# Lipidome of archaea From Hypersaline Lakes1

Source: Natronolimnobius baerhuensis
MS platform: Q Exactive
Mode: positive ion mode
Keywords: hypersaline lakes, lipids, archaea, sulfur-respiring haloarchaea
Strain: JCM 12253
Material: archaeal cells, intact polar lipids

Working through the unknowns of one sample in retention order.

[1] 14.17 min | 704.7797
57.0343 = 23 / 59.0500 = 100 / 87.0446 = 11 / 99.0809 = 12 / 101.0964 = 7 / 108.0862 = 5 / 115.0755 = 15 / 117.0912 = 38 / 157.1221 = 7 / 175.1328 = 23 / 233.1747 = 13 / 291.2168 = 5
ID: Fragments with one fitting formula: 117.0912 C6H13O2+, 115.0755 C6H11O2+, 101.0964 C6H13O+, 99.0809 C6H11O+, 87.0446 C4H7O2+.

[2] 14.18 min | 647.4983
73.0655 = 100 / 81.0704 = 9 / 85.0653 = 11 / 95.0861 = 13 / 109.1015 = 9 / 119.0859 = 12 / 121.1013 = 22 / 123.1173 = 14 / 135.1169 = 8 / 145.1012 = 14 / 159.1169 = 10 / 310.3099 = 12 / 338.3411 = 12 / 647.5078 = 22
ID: Fragments with one fitting formula: 135.1169 C10H15+, 123.1173 C9H15+, 121.1013 C9H13+, 119.0859 C9H11+, 109.1015 C8H13+, 95.0861 C7H11+, 85.0653 C5H9O+, 81.0704 C6H9+, 73.0655 C4H9O+.

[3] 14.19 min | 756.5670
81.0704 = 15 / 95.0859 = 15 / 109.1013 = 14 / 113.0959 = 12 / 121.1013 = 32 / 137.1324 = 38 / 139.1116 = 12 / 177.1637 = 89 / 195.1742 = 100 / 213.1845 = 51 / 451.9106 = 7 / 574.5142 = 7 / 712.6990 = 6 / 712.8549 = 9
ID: Fragments with one fitting formula: 121.1013 C9H13+, 109.1013 C8H13+, 95.0859 C7H11+, 81.0704 C6H9+.

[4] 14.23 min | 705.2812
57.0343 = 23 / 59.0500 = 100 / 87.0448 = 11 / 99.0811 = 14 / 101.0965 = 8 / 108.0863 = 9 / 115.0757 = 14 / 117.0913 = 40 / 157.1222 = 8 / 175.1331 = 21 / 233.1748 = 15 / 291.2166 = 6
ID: Fragments with one fitting formula: 117.0913 C6H13O2+, 115.0757 C6H11O2+, 101.0965 C6H13O+, 99.0811 C6H11O+, 87.0448 C4H7O2+.

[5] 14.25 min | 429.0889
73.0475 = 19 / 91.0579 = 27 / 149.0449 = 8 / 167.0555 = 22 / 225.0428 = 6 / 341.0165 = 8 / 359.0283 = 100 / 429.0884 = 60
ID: Likely siloxane background ion. (p = 0.95)

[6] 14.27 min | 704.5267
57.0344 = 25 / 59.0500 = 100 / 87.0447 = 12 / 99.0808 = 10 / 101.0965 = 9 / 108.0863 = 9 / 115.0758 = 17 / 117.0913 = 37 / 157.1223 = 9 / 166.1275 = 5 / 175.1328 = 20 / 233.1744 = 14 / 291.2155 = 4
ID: Fragments with one fitting formula: 117.0913 C6H13O2+, 115.0758 C6H11O2+, 101.0965 C6H13O+, 99.0808 C6H11O+, 87.0447 C4H7O2+.

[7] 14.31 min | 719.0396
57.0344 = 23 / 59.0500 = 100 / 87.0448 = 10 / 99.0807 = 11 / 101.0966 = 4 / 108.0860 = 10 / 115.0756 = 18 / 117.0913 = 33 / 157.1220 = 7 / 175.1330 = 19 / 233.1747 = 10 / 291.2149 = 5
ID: Fragments with one fitting formula: 117.0913 C6H13O2+, 115.0756 C6H11O2+, 99.0807 C6H11O+, 87.0448 C4H7O2+.

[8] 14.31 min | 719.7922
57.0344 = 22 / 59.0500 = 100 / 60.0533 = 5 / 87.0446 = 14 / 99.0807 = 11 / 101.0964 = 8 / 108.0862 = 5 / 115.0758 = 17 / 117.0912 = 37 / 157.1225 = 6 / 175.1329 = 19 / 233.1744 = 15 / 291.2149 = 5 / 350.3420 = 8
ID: Fragments with one fitting formula: 117.0912 C6H13O2+, 115.0758 C6H11O2+, 101.0964 C6H13O+, 99.0807 C6H11O+, 87.0446 C4H7O2+.

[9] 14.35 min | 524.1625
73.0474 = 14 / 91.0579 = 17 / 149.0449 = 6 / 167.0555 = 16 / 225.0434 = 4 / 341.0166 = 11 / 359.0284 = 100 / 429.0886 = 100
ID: Likely siloxane background ion. (p = 0.95)

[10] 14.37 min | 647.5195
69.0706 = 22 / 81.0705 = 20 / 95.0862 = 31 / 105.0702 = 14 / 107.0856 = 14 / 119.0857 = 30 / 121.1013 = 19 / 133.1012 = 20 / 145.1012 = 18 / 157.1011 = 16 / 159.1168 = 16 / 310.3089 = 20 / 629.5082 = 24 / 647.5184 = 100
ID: Fragments with one fitting formula: 133.1012 C10H13+, 121.1013 C9H13+, 119.0857 C9H11+, 107.0856 C8H11+, 105.0702 C8H9+, 95.0862 C7H11+, 81.0705 C6H9+, 69.0706 C5H9+.

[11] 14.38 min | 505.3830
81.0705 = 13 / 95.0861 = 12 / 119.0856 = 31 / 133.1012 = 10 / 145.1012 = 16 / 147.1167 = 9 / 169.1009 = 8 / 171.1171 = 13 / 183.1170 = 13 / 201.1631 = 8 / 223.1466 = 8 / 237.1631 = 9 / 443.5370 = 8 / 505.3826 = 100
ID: Fragments with one fitting formula: 171.1171 C13H15+, 133.1012 C10H13+, 119.0856 C9H11+, 95.0861 C7H11+, 81.0705 C6H9+.

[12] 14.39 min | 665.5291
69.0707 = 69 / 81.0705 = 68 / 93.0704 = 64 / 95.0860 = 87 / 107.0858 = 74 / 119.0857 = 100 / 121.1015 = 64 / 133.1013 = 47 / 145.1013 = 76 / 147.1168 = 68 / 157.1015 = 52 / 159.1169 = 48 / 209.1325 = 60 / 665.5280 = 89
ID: Tentative formulas, best first: C47H69O2+ (85% of fragment height). If C47H69O2+: main product ions: 209.1325 C16H17+, 159.1169 C12H15+, 157.1015 C12H13+, 147.1168 C11H15+, 145.1013 C11H13+, 133.1013 C10H13+, 121.1015 C9H13+, 119.0857 C9H11+, 107.0858 C8H11+, 95.0860 C7H11+, 93.0704 C7H9+, 81.0705 C6H9+, 69.0707 C5H9+.

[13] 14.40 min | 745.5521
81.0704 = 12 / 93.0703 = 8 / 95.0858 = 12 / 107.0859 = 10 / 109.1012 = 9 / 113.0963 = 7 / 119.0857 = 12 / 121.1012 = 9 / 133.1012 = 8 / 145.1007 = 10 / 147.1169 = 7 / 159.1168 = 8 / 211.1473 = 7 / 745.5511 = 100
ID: Tentative formulas, best first: C47H73N2O5+ (63% of fragment height). Fragments with one fitting formula: 147.1169 C11H15+, 133.1012 C10H13+, 121.1012 C9H13+, 119.0857 C9H11+, 113.0963 C7H13O+, 109.1012 C8H13+, 107.0859 C8H11+, 95.0858 C7H11+, 93.0703 C7H9+, 81.0704 C6H9+.

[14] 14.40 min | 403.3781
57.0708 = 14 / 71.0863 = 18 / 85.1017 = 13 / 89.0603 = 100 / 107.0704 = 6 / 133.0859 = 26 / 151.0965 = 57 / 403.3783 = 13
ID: [M+H]+ of C24H50O4; probably 2-[2-(2-octadecoxyethoxy)ethoxy]ethanol, CCCCCCCCCCCCCCCCCCOCCOCCOCCO or a near isomer. Likely class: Organooxygen compounds. (p = 0.71).
Assigned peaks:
  m/z 57.0708 C4H9+
  m/z 71.0863 C5H11+
  m/z 85.1017 C6H13+
  m/z 107.0704 C4H11O3+
  m/z 151.0965 C6H15O4+
  m/z 403.3783 C24H51O4+ (precursor)
Structure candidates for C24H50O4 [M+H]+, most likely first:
  0.71 2-[2-(2-octadecoxyethoxy)ethoxy]ethanol, CCCCCCCCCCCCCCCCCCOCCOCCOCCO
  0.29 other

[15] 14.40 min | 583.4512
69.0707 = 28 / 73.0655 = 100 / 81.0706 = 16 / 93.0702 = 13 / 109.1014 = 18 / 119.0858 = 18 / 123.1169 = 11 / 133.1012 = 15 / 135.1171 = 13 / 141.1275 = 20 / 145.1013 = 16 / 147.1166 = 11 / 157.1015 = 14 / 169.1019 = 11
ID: C41H59O2+; most likely C41H58O2 as [M+H]+. No structure assigned. Likely class: Prenol lipids. (p = 0.82).
Assigned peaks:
  m/z 69.0707 C5H9+
  m/z 73.0655 C4H9O+
  m/z 81.0706 C6H9+
  m/z 93.0702 C7H9+
  m/z 109.1014 C8H13+
  m/z 119.0858 C9H11+
  m/z 123.1169 C9H15+
  m/z 133.1012 C10H13+
  m/z 135.1171 C10H15+
  m/z 141.1275 C9H17O+
  m/z 145.1013 C11H13+
  m/z 147.1166 C11H15+
  m/z 157.1015 C12H13+
  m/z 169.1019 C13H13+

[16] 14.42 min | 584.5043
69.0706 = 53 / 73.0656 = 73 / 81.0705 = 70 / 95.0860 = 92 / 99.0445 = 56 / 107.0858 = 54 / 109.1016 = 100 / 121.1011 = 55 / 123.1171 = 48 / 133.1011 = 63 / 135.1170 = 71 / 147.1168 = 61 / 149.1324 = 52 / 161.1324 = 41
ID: Tentative formulas, best first: C38H66NO3+ (72% of fragment height). The first would be C38H65NO3 as [M+H]+. If C38H66NO3+: fragment formulas: 161.1324 C12H17+, 149.1324 C11H17+, 147.1168 C11H15+, 135.1170 C10H15+, 133.1011 C10H13+, 123.1171 C9H15+, 121.1011 C9H13+, 109.1016 C8H13+, 107.0858 C8H11+, 99.0445 C5H7O2+, 95.0860 C7H11+, 81.0705 C6H9+, 73.0656 C4H9O+, 69.0706 C5H9+.

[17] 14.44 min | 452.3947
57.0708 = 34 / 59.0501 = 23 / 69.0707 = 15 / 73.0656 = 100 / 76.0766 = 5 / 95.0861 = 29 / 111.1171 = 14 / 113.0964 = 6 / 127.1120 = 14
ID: Fragments with one fitting formula: 127.1120 C8H15O+, 113.0964 C7H13O+, 111.1171 C8H15+, 95.0861 C7H11+, 73.0656 C4H9O+, 69.0707 C5H9+.

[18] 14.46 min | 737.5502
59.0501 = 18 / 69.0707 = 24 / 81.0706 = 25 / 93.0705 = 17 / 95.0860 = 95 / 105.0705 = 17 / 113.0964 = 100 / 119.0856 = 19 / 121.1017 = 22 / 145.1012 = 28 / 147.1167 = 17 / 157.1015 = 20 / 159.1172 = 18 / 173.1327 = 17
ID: Fragments with one fitting formula: 173.1327 C13H17+, 159.1172 C12H15+, 157.1015 C12H13+, 121.1017 C9H13+, 119.0856 C9H11+, 113.0964 C7H13O+, 105.0705 C8H9+, 95.0860 C7H11+, 93.0705 C7H9+, 81.0706 C6H9+, 69.0707 C5H9+.

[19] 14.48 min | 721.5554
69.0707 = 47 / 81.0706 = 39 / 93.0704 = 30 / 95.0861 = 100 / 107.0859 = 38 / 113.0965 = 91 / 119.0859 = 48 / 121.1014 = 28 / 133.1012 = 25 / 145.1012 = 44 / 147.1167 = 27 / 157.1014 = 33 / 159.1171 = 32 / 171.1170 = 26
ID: Tentative formulas, best first: C50H73O3+ (92% of fragment height). The first would be C50H72O3 as [M+H]+. If C50H73O3+: peaks explained: 171.1170 C13H15+, 159.1171 C12H15+, 157.1014 C12H13+, 147.1167 C11H15+, 145.1012 C11H13+, 133.1012 C10H13+, 121.1014 C9H13+, 119.0859 C9H11+, 113.0965 C7H13O+, 107.0859 C8H11+, 95.0861 C7H11+, 93.0704 C7H9+, 81.0706 C6H9+, 69.0707 C5H9+.

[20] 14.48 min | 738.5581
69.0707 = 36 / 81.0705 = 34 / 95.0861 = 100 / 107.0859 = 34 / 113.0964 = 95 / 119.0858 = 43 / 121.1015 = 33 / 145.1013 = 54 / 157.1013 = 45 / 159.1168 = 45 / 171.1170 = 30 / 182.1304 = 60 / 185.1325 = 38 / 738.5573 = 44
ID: Fragments with one fitting formula: 171.1170 C13H15+, 157.1013 C12H13+, 145.1013 C11H13+, 121.1015 C9H13+, 119.0858 C9H11+, 113.0964 C7H13O+, 107.0859 C8H11+, 95.0861 C7H11+, 81.0705 C6H9+, 69.0707 C5H9+.

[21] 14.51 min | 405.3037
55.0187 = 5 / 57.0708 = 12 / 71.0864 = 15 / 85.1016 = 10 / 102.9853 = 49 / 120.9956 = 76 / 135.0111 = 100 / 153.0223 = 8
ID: Tentative formulas, best first: C22H45O4S+ (76% of fragment height). The first would be C22H44O4S as [M+H]+. If C22H45O4S+: peaks explained: 153.0223 C4H9O4S+, 135.0111 C4H7O3S+, 120.9956 C3H5O3S+, 102.9853 C3H3O2S+, 85.1016 C6H13+, 71.0864 C5H11+, 57.0708 C4H9+, 55.0187 C3H3O+.

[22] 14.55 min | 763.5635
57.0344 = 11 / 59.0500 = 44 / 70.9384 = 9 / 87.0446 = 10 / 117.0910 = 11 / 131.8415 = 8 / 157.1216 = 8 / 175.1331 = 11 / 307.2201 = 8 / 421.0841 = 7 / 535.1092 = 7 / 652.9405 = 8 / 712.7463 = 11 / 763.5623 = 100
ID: Fragments with one fitting formula: 117.0910 C6H13O2+, 87.0446 C4H7O2+.

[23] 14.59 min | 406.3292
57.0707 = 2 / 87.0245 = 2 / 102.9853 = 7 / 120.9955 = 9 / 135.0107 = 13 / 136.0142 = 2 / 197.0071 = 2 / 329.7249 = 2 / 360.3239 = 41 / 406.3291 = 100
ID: Tentative composition C23H45NNaO3+. (p = 0.59).
Assigned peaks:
  m/z 57.0707 C4H9+
  m/z 360.3239 C22H43NNaO+
  m/z 406.3291 C23H45NNaO3+ (precursor)

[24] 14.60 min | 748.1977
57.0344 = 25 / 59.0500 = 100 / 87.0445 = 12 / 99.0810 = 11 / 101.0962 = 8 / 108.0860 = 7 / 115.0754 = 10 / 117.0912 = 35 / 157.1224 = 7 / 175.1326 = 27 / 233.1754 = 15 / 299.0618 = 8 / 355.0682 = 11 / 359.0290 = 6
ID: Fragments with one fitting formula: 117.0912 C6H13O2+, 115.0754 C6H11O2+, 101.0962 C6H13O+, 99.0810 C6H11O+, 87.0445 C4H7O2+.

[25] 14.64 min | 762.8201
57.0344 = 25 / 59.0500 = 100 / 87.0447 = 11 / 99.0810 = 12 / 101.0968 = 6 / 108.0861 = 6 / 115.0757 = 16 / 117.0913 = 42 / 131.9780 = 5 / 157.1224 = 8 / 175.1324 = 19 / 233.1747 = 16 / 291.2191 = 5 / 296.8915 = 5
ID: Fragments with one fitting formula: 117.0913 C6H13O2+, 115.0757 C6H11O2+, 101.0968 C6H13O+, 99.0810 C6H11O+, 87.0447 C4H7O2+.

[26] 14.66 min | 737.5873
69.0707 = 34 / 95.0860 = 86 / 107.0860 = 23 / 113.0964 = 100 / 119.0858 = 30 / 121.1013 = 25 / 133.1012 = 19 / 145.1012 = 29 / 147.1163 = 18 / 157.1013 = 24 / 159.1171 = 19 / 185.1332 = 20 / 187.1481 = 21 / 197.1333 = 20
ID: Tentative formulas, best first: C51H77O3+ (87% of fragment height). The first would be C51H76O3 as [M+H]+. If C51H77O3+: fragments: 197.1333 C15H17+, 187.1481 C14H19+, 185.1332 C14H17+, 159.1171 C12H15+, 157.1013 C12H13+, 145.1012 C11H13+, 133.1012 C10H13+, 121.1013 C9H13+, 119.0858 C9H11+, 113.0964 C7H13O+, 107.0860 C8H11+, 95.0860 C7H11+, 69.0707 C5H9+.

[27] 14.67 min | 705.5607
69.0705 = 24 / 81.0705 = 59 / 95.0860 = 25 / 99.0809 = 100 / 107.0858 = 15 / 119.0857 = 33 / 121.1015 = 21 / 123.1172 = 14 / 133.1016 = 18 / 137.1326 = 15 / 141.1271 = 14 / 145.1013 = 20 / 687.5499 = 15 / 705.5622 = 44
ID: Tentative formulas, best first: C50H73O2+ (76% of fragment height). The first would be C50H72O2 as [M+H]+. If C50H73O2+: peaks explained: 145.1013 C11H13+, 141.1271 C9H17O+, 137.1326 C10H17+, 133.1016 C10H13+, 123.1172 C9H15+, 121.1015 C9H13+, 119.0857 C9H11+, 107.0858 C8H11+, 99.0809 C6H11O+, 95.0860 C7H11+, 81.0705 C6H9+, 69.0705 C5H9+.

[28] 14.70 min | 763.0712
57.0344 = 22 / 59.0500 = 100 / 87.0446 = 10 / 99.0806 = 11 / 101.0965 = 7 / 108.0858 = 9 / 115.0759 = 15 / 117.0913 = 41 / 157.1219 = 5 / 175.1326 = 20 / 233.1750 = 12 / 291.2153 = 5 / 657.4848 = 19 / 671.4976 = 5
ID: Fragments with one fitting formula: 117.0913 C6H13O2+, 115.0759 C6H11O2+, 101.0965 C6H13O+, 99.0806 C6H11O+, 87.0446 C4H7O2+.

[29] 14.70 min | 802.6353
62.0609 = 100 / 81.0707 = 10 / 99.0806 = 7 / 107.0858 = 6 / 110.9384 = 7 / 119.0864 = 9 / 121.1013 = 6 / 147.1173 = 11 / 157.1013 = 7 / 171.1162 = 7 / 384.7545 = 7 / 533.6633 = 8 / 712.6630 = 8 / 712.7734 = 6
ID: Fragments with one fitting formula: 157.1013 C12H13+, 147.1173 C11H15+, 121.1013 C9H13+, 119.0864 C9H11+, 107.0858 C8H11+, 99.0806 C6H11O+, 81.0707 C6H9+.
